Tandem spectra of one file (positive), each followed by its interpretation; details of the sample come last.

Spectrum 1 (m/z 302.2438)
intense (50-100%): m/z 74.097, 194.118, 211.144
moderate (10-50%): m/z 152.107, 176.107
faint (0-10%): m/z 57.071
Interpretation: Tentative composition C15H32N3O3+. This ion alone may not settle the call. Much of the strong signal is not assigned to this ion. Observed at 1.8 min.

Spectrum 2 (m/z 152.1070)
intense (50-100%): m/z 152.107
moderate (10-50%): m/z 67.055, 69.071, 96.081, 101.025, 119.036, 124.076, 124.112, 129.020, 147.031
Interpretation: The ion is C9H14NO+. Estimated probability 1.00. Observed at 1.8 min.
Annotated peaks: 67.055 C5H7+ (loss of C4H7NO); 69.071 C5H9+ (loss of C4H5NO); 96.081 C6H10N+ (loss of C3H4O); 124.076 C7H10NO+ (loss of C2H4); 124.112 C8H14N+ (loss of CO); 152.107 C9H14NO+ (precursor)

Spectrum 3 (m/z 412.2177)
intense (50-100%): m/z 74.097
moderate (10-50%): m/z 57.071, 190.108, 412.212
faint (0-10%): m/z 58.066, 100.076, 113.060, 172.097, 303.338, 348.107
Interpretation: Tentative formulas, best first: C17H34NO10+ (score 0.73, explains 60%). Under C17H34NO10+: main product ions: 190.108 C8H16NO4+, 172.097 C8H14NO3+, 113.060 C6H9O2+, 57.071 C4H9+. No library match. Observed at 1.8 min.

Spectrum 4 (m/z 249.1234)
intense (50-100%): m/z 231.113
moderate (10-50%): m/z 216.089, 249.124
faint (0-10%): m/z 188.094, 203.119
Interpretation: Likely formula C13H16N2O3 ([M+H]+, ion C13H17N2O3+). Estimated probability 0.74. Observed at 1.9 min.
Annotated peaks: 203.119 C12H15N2O+ (loss of CH2O2); 216.089 C12H12N2O2+•; 231.113 C13H15N2O2+ (loss of H2O); 249.124 C13H17N2O3+ (precursor)

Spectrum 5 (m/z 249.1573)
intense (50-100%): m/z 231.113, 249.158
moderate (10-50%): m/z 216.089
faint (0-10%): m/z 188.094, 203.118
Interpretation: The ion is C12H22N2NaO2+. This ion alone may not settle the call. Observed at 1.9 min.

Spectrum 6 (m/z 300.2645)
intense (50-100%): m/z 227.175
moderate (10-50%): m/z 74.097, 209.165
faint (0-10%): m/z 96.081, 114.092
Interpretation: Tentative composition C16H34N3O2+. Estimated probability 0.67. Observed at 1.9 min.
Annotated peaks: 74.097 C4H12N+; 96.081 C6H10N+; 114.092 C6H12NO+ (loss of C10H22N2O); 227.175 C12H23N2O2+ (loss of C4H11N)

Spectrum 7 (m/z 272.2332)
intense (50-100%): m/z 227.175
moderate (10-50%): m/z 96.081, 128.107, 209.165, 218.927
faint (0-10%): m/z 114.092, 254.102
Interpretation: Mass differences fit C2H7N to 227.175. Low-mass fragments fit 128.107 C7H14NO+, 114.092 C6H12NO+, 96.081 C6H10N+. No formula scored well. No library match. Observed at 1.9 min.

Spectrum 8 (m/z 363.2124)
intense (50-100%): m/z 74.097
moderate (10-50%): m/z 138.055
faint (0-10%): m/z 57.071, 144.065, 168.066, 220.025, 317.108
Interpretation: Low-mass fragments fit 138.055 C7H8NO2+, 74.097 C4H12N+. Tentative formulas, best first: C16H31N2O7+ (score 0.12, explains 38%). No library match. Observed at 1.9 min.

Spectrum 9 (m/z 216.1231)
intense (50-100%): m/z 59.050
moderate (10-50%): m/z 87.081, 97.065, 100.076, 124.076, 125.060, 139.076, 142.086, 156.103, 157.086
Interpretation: Likely formula C10H17NO4 ([M+H]+, ion C10H18NO4+). Estimated probability 0.85. Observed at 1.9 min.
Annotated peaks: 59.050 C3H7O+ (loss of C7H11NO3); 87.081 C5H11O+ (loss of C5H7NO3); 97.065 C6H9O+ (loss of C4H9NO3); 100.076 C5H10NO+ (loss of C5H8O3); 124.076 C7H10NO+ (loss of C3H8O3); 125.060 C7H9O2+ (loss of C3H9NO2); 139.076 C8H11O2+ (loss of C2H7NO2); 142.086 C7H12NO2+ (loss of C3H6O2); 156.103 C8H14NO2+ (loss of C2H4O2); 157.086 C8H13O3+ (loss of C2H5NO)

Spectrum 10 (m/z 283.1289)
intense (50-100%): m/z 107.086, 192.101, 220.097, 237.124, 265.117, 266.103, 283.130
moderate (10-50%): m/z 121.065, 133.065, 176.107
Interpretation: Tentative composition C13H19N2O5+. Estimated probability 0.69. Observed at 1.9 min.
Annotated peaks: 107.086 C8H11+ (loss of C5H8N2O5); 121.065 C8H9O+ (loss of C5H10N2O4); 133.065 C9H9O+ (loss of C4H10N2O4); 176.107 C11H14NO+ (loss of C2H5NO4); 220.097 C12H14NO3+ (loss of CH5NO2); 237.124 C12H17N2O3+ (loss of CH2O2); 266.103 C13H16NO5+ (loss of NH3); 283.130 C13H19N2O5+ (precursor)

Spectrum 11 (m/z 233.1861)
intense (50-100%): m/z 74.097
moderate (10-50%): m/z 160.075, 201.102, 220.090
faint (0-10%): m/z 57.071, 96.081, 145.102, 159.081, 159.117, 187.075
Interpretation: Low-mass fragments fit 74.097 C4H12N+. No formula scored well. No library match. Observed at 2.0 min.

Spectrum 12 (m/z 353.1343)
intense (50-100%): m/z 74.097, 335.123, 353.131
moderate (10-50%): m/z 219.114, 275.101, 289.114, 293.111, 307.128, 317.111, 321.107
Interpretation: The ion is C16H21N2O7+. This ion alone may not settle the call. Observed at 2.0 min.

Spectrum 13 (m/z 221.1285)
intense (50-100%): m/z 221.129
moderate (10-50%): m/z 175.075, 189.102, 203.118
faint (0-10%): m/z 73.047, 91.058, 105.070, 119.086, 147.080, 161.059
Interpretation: Likely formula C12H16N2O2 ([M+H]+, ion C12H17N2O2+). Estimated probability 0.83. Observed at 2.0 min.
Annotated peaks: 105.070 C8H9+ (loss of C4H8N2O2); 119.086 C9H11+ (loss of C3H6N2O2); 147.080 C10H11O+ (loss of C2H6N2O); 175.075 C11H11O2+ (loss of CH6N2); 189.102 C11H13N2O+ (loss of CH4O); 203.118 C12H15N2O+ (loss of H2O); 221.129 C12H17N2O2+ (precursor)

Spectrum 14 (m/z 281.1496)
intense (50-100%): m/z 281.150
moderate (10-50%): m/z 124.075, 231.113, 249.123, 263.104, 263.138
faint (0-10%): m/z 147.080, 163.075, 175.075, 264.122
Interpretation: Tentative composition C14H21N2O4+. A better scan would help confirm this. Observed at 2.0 min.

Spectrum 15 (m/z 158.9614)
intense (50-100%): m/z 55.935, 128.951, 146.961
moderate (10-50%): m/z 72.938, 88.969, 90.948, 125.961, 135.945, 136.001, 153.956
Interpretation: Reads as inorganic or metal-containing ion. Estimated probability 0.80. Observed at 2.0 min.

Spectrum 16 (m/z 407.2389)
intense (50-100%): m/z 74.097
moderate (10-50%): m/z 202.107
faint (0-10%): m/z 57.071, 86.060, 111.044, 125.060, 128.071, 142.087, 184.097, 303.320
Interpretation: Low-mass fragments fit 142.087 C7H12NO2+, 128.071 C6H10NO2+, 125.060 C7H9O2+, 86.060 C4H8NO+, 74.097 C4H12N+, 57.071 C4H9+. Tentative formulas, best first: C18H35N2O8+ (score 0.23, explains 48%). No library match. Observed at 2.0 min.

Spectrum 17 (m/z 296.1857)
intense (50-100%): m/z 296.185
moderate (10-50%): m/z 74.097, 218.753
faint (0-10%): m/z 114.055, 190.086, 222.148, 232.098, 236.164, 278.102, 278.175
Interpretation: Likely formula C16H25NO4 ([M+H]+, ion C16H26NO4+). Observed at 2.0 min.

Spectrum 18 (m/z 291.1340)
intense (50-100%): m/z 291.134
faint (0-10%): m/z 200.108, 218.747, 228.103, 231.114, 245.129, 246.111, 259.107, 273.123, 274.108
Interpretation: The ion is C15H19N2O4+. Estimated probability 0.98. Observed at 2.0 min.
Annotated peaks: 200.108 C13H14NO+ (loss of C2H5NO3); 228.103 C14H14NO2+ (loss of CH5NO2); 231.114 C13H15N2O2+ (loss of C2H4O2); 245.129 C14H17N2O2+ (loss of CH2O2); 274.108 C15H16NO4+ (loss of NH3); 291.134 C15H19N2O4+ (precursor)

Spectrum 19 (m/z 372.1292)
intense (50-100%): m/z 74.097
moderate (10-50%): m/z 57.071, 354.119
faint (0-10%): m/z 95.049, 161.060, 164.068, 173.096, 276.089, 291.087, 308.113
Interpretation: Tentative composition C16H22NO9+. A better scan would help confirm this. Estimated probability 0.90. Observed at 2.0 min.
Annotated peaks: 57.071 C4H9+; 95.049 C6H7O+; 161.060 C10H9O2+; 173.096 C12H13O+ (loss of C4H9NO8); 291.087 C15H15O6+ (loss of CH7NO3); 308.113 C15H18NO6+ (loss of CH2O2 + H2O); 354.119 C16H20NO8+ (loss of H2O)

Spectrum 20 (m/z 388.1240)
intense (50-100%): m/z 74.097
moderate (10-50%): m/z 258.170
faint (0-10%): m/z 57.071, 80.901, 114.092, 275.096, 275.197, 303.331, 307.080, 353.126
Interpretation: Tentative composition C16H22NO10+. This ion alone may not settle the call. Estimated probability 0.83. Observed at 2.0 min.
Annotated peaks: 57.071 C4H9+; 74.097 C4H12N+; 114.092 C6H12NO+

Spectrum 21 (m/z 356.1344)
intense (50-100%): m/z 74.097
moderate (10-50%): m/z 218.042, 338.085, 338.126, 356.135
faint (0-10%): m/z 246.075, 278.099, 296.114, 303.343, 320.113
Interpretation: Tentative composition C16H22NO8+. A better scan would help confirm this. Estimated probability 0.84. Observed at 2.1 min.
Annotated peaks: 74.097 C4H12N+; 218.042 C8H10O7+•; 296.114 C14H18NO6+ (loss of C2H4O2); 320.113 C16H18NO6+ (loss of 2 H2O); 356.135 C16H22NO8+ (precursor)

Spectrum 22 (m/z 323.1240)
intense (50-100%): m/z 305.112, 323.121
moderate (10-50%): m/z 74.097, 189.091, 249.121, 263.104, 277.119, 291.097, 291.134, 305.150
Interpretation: Mass differences fit CH2O2 to 277.119, C2H4O2 to 263.104. Low-mass fragments fit 74.097 C4H12N+. No formula scored well. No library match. Observed at 2.1 min.

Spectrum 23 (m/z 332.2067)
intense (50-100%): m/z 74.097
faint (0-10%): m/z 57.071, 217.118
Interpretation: Tentative formulas, best first: C16H30NO6+ (score 0.73, explains 65%). Under C16H30NO6+: main product ions: 74.097 C4H12N+, 57.071 C4H9+. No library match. Observed at 2.1 min.

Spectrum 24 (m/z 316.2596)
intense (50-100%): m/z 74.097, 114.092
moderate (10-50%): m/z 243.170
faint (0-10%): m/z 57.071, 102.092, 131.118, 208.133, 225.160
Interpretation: Tentative formulas, best first: C16H34N3O3+ (score 0.83, explains 74%). If right, neutral C16H33N3O3, [M+H]+. Under C16H34N3O3+: assigned ions: 243.170 C12H23N2O3+, 131.118 C6H15N2O+, 114.092 C6H12NO+, 102.092 C5H12NO+, 74.097 C4H12N+, 57.071 C4H9+. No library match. Observed at 2.1 min.

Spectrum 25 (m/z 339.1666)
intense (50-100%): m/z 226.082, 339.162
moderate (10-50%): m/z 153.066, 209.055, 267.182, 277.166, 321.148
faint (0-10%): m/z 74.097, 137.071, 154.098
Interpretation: Low-mass fragments fit 154.098 C7H12N3O+, 153.066 C7H9N2O2+, 74.097 C4H12N+. Tentative formulas, best first: C15H23N4O5+ (score 0.12, explains 48%). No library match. Observed at 2.1 min.

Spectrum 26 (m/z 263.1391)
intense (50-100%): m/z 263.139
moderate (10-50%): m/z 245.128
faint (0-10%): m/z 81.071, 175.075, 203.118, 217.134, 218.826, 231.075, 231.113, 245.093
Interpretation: Likely formula C14H18N2O3 ([M+H]+, ion C14H19N2O3+). Estimated probability 0.82. Observed at 2.1 min.
Annotated peaks: 81.071 C6H9+ (loss of C8H10N2O3); 175.075 C11H11O2+ (loss of C3H8N2O); 203.118 C12H15N2O+ (loss of C2H4O2); 217.134 C13H17N2O+ (loss of CH2O2); 231.113 C13H15N2O2+ (loss of CH4O); 245.128 C14H17N2O2+ (loss of H2O); 263.139 C14H19N2O3+ (precursor)

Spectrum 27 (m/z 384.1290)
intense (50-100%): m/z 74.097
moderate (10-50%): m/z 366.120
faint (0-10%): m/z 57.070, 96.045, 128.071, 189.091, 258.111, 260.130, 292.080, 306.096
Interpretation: Tentative composition C17H22NO9+. A better scan would help confirm this. Estimated probability 0.80. Observed at 2.1 min.
Annotated peaks: 57.070 C4H9+; 74.097 C4H12N+; 96.045 C5H6NO+; 128.071 C6H10NO2+; 189.091 C12H13O2+ (loss of C5H9NO7); 366.120 C17H20NO8+ (loss of H2O)

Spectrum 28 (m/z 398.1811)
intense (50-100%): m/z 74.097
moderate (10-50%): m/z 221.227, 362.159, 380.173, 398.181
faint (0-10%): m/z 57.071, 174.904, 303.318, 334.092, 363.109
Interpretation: Low-mass fragments fit 74.097 C4H12N+, 57.071 C4H9+. Tentative formulas, best first: C20H32NO3S2+ (score 0.32, explains 63%). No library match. Observed at 2.1 min.

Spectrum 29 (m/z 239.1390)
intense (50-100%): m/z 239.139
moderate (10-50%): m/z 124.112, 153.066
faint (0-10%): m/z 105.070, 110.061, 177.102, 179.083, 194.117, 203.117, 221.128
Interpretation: Tentative composition C12H19N2O3+. Estimated probability 0.89. Observed at 2.1 min.
Annotated peaks: 105.070 C8H9+ (loss of C4H10N2O3); 110.061 C6H8NO+ (loss of C6H11NO2); 124.112 C8H14N+ (loss of C4H5NO3); 153.066 C7H9N2O2+ (loss of C5H10O); 177.102 C10H13N2O+ (loss of C2H6O2); 179.083 C9H11N2O2+ (loss of C3H8O); 194.117 C11H16NO2+ (loss of CH3NO); 239.139 C12H19N2O3+ (precursor)

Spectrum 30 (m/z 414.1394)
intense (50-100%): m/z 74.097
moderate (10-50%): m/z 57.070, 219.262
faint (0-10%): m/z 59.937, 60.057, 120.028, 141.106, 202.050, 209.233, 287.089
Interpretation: Low-mass fragments fit 74.097 C4H12N+, 57.070 C4H9+. No formula scored well. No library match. Observed at 2.1 min.

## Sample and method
Source given for the study: environmental samples
Instrument: Q Exactive
Method: LC-MS/MS positive mode, Q Exactive
Setting: CTD cast seawater
Material: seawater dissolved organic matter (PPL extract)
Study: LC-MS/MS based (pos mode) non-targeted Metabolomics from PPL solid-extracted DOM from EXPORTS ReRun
